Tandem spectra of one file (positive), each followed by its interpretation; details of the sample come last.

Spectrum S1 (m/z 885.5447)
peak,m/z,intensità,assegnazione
1,283.019,100,C6H13NaO9P+
2,603.531,5,C37H72NaO4+
3,634.657,4,
4,885.538,5,C45H83NaO13P+ (precursor)
Call: Best ion formula, uncertain: C45H83NaO13P+. A better scan would help confirm this. Estimated probability 0.73.

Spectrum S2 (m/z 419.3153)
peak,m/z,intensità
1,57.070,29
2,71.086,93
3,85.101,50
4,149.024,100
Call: Tentative formulas, best first: C26H43O4+ (90% of fragment height). Top candidate: [M+H]+ of C26H42O4. Under C26H43O4+: main product ions: 149.024 C8H5O3+, 85.101 C6H13+, 71.086 C5H11+, 57.070 C4H9+. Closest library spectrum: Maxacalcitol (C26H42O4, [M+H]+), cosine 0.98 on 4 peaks; too weak to name it.

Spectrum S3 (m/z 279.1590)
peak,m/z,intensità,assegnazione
1,57.070,6,C4H9+
2,149.024,100,C8H5O3+
Call: [M+H]+ of C16H22O4; a weak lead is Dibutyl phthalate, CCCCOC(=O)c1ccccc1C(=O)OCCCC or something close to it. Likely class: Benzene and substituted derivatives. Estimated probability 0.52.
Candidates for C16H22O4 [M+H]+, with the chance of each: Dibutyl phthalate, CCCCOC(=O)c1ccccc1C(=O)OCCCC, p=41%; Octyl hydrogen phthalate, CCCCCCCCOC(=O)c1ccccc1C(=O)O, p=10%; Butyl isobutyl phthalate, CCCCOC(=O)c1ccccc1C(=O)OCC(C)C, p=6%; Diisobutyl phthalate, CC(C)COC(=O)c1ccccc1C(=O)OCC(C)C, p=6%; something else, p=37%

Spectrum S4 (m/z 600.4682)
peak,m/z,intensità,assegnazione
1,82.992,8,
2,89.060,67,C4H9O2+
3,133.086,100,C6H13O3+
4,177.112,16,C8H17O4+
5,415.255,17,C18H39O10+
6,425.801,11,
7,575.457,11,
Call: [M+NH4]+ of C30H62O10; probably Polidocanol, CCCCCCCCCCCCOCCOCCOCCOCCOCCOCCOCCOCCOCCO or a near isomer. Likely class: Organooxygen compounds. Estimated probability 0.84.
Candidates for C30H62O10 [M+NH4]+, with the chance of each: Polidocanol, CCCCCCCCCCCCOCCOCCOCCOCCOCCOCCOCCOCCOCCO, p=84%; something else, p=16%

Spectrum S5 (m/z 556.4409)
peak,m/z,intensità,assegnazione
1,69.906,8,
2,89.060,67,C4H9O2+
3,133.086,100,C6H13O3+
4,177.113,40,C8H17O4+
5,311.296,13,
6,371.227,50,C16H35O9+
7,437.953,11,
Call: [M+NH4]+ of C28H58O9; probably Octaethylene glycol monododecyl ether, CCCCCCCCCCCCOCCOCCOCCOCCOCCOCCOCCOCCO or a near isomer. Likely class: Organooxygen compounds. Estimated probability 0.75.
Candidates for C28H58O9 [M+NH4]+, with the chance of each: Octaethylene glycol monododecyl ether, CCCCCCCCCCCCOCCOCCOCCOCCOCCOCCOCCOCCO, p=75%; something else, p=25%

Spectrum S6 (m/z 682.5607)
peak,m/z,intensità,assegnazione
1,264.269,100,C18H34N+
2,502.499,9,C34H64NO+
3,520.509,8,C34H66NO2+
4,682.562,13,C40H76NO7+ (precursor)
Call: Likely the lipid HexCer 34:1;O2 (C40H77NO8, [M+H-H2O]+). Estimated probability 0.81.

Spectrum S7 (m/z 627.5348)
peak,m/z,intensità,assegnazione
1,57.070,30,C4H9+
2,71.086,10,C5H11+
3,81.070,26,C6H9+
4,83.086,10,C6H11+
5,85.101,12,C6H13+
6,91.054,11,C7H7+
7,93.070,17,C7H9+
8,95.085,18,C7H11+
9,107.086,11,C8H11+
10,109.101,12,C8H13+
11,119.086,10,C9H11+
12,177.163,11,C13H21+
13,341.305,37,C21H41O3+
14,627.536,100,C41H71O4+ (precursor)
Call: Best ion formula, uncertain: C41H71O4+.

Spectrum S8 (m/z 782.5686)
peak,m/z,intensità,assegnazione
1,184.074,100,C5H15NO4P+
Call: Likely the lipid PC 36:4 (C44H80NO8P, [M+H]+). Estimated probability 0.74.

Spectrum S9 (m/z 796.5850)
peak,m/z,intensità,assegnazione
1,184.074,100,C5H15NO4P+
Call: Best ion formula, uncertain: C45H83NO8P+. Estimated probability 0.90.

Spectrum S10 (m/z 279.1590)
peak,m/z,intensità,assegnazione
1,57.070,5,C4H9+
2,149.024,100,C8H5O3+
Call: [M+H]+ of C16H22O4; a weak lead is Dibutyl phthalate, CCCCOC(=O)c1ccccc1C(=O)OCCCC or something close to it. Likely class: Benzene and substituted derivatives. Estimated probability 0.55.
Candidates for C16H22O4 [M+H]+, with the chance of each: Dibutyl phthalate, CCCCOC(=O)c1ccccc1C(=O)OCCCC, p=55%; Diisobutyl phthalate, CC(C)COC(=O)c1ccccc1C(=O)OCC(C)C, p=11%; something else, p=34%

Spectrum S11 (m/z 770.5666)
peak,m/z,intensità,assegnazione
1,184.074,100,C5H15NO4P+
Call: Best ion formula, uncertain: C43H81NO8P+. Likely class: Glycerophospholipids. Estimated probability 0.76.

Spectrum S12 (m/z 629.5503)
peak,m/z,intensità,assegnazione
1,57.070,7,C4H9+
2,67.054,7,C5H7+
3,71.086,5,C5H11+
4,81.070,24,C6H9+
5,83.086,15,C6H11+
6,85.101,6,C6H13+
7,93.070,7,C7H9+
8,95.086,28,C7H11+
9,109.101,18,C8H13+
10,121.102,8,C9H13+
11,135.117,6,C10H15+
12,409.903,6,
13,571.759,5,
14,629.550,100,C41H73O4+ (precursor)
Call: Best ion formula, uncertain: C41H73O4+.

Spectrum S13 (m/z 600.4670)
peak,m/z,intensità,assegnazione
1,53.935,8,
2,89.060,91,C4H9O2+
3,133.086,100,C6H13O3+
4,144.948,11,
5,177.112,40,C8H17O4+
6,269.304,11,
7,371.009,10,
8,415.256,17,
Call: [M+NH4]+ of C30H62O10; probably Polidocanol, CCCCCCCCCCCCOCCOCCOCCOCCOCCOCCOCCOCCOCCO or a near isomer. Likely class: Organooxygen compounds. Estimated probability 0.84.
Candidates for C30H62O10 [M+NH4]+, with the chance of each: Polidocanol, CCCCCCCCCCCCOCCOCCOCCOCCOCCOCCOCCOCCOCCO, p=84%; something else, p=16%

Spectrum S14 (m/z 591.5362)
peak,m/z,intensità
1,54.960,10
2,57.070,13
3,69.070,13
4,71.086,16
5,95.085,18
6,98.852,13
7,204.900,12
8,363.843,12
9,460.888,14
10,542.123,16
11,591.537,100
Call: Best ion formula, uncertain: C38H71O4+.

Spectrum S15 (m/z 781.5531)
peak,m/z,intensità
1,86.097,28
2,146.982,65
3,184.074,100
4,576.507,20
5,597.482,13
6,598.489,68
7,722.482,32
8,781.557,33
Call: Best ion formula, uncertain: C42H80NNaO8P+. The selected precursor is its M+1 isotope peak. Estimated probability 0.68.

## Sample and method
Species: Homo sapiens
MS platform: Thermo Q Exactive Orbitrap
Study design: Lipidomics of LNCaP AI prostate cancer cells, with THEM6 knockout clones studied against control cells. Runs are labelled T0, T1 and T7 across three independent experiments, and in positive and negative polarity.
Run details: method: positive polarity, reversed-phase C18; material: LNCaP AI cells; strain: LNCaP AI; extract: butanol-methanol (1:1); chromatography: Reversed phase; Acquity CSH C18 (100 x 2.1mm, 1.7um)
Study: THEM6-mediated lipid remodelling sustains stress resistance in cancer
